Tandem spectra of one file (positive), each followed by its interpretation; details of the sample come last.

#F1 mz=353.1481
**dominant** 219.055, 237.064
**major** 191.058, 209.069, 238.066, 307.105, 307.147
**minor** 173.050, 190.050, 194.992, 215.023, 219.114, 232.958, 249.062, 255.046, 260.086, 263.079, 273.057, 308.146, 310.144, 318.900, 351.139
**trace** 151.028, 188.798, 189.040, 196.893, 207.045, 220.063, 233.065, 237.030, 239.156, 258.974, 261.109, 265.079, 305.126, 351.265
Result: Tentative composition C20H21N2O4+. RT 50 s.
Peak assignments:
- m/z 310.144 C19H20NO3+ (loss of HNCO)
- m/z 307.147 C19H19N2O2+ (loss of CH2O2)
- m/z 307.105 C18H15N2O3+ (loss of C2H6O)
- m/z 263.079 C16H11N2O2+ (loss of C4H10O2)
- m/z 237.064 C14H9N2O2+
- m/z 219.114 C12H15N2O2+
- m/z 190.050 C10H8NO3+

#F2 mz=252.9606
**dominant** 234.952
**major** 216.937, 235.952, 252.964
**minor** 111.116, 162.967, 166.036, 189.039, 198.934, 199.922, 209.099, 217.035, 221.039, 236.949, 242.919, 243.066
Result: Reads as inorganic or metal-containing ion. RT 61 s.

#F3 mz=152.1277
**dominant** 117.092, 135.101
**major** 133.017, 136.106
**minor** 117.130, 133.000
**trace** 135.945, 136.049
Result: C6H18NO3+; most likely C6H14O3 as [M+NH4]+. No structure assigned. Likely class: Organooxygen compounds. RT 56 s.
Peak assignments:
- m/z 135.101 C6H15O3+ (loss of NH3)
- m/z 117.092 C6H13O2+ (loss of H2O + NH3)
Structure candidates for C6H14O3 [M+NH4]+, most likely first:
- 1,1'-oxydi-2-propanol, CC(O)COCC(C)O 0.17
- poly(propylene glycol) macromolecule, CC(O)COC(C)CO 0.12
- 3-(3-hydroxypropoxy)propan-1-ol, OCCCOCCCO 0.07
- none of these 0.64

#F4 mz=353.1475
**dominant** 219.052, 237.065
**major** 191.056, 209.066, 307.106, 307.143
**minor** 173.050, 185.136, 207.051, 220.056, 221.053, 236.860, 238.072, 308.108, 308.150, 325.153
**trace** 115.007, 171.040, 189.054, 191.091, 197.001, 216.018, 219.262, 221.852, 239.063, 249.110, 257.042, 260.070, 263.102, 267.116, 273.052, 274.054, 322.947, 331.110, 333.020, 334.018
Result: Tentative composition C20H21N2O4+. RT 54 s.
Peak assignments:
- m/z 325.153 C19H21N2O3+ (loss of CO)
- m/z 307.143 C19H19N2O2+ (loss of CH2O2)
- m/z 307.106 C18H15N2O3+ (loss of C2H6O)
- m/z 237.065 C14H9N2O2+
- m/z 221.053 C10H9N2O4+

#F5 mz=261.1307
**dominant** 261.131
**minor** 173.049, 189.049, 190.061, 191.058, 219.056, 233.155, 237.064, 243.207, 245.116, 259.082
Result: Tentative composition C10H22NaO6+. This ion alone may not settle the call. RT 61 s.

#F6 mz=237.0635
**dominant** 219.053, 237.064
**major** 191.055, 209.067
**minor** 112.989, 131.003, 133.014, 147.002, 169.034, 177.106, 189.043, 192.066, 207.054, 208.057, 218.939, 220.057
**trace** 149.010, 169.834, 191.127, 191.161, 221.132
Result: Tentative composition C14H9N2O2+. A better scan would help confirm this. RT 50 s.

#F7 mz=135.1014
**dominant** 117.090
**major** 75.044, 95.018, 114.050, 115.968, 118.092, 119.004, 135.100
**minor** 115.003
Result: Tentative composition C6H15O3+. RT 55 s.
Peak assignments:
- m/z 135.100 C6H15O3+ precursor
- m/z 117.090 C6H13O2+ (loss of H2O)
- m/z 75.044 C3H7O2+ (loss of C3H8O)
Structure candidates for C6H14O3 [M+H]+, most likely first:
- 1-propylperoxypropan-1-ol, CCCOOC(O)CC 0.12
- 4-ethylperoxybutan-2-ol, CCOOCCC(C)O 0.05
- 2-hydroperoxyhexan-3-ol, CCCC(O)C(C)OO 0.03
- none of these 0.80

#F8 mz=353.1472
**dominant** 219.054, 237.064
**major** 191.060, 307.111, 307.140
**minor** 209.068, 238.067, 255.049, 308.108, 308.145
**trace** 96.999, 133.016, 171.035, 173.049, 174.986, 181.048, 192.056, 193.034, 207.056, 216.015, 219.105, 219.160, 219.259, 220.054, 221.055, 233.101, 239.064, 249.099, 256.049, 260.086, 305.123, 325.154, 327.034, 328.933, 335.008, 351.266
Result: Tentative composition C20H21N2O4+. RT 51 s.
Peak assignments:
- m/z 307.111 C18H15N2O3+ (loss of C2H6O)
- m/z 237.064 C14H9N2O2+
- m/z 191.060 C13H7N2+

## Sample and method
Source: Homo sapiens
Mass spectrometer: maXis
Method: C18 reverse phase, ESI positive, maXis
Clinical group: healthy
Material: facial skin swab
Extract: ethanol-water 1:1
Title: Shiseido skin samples
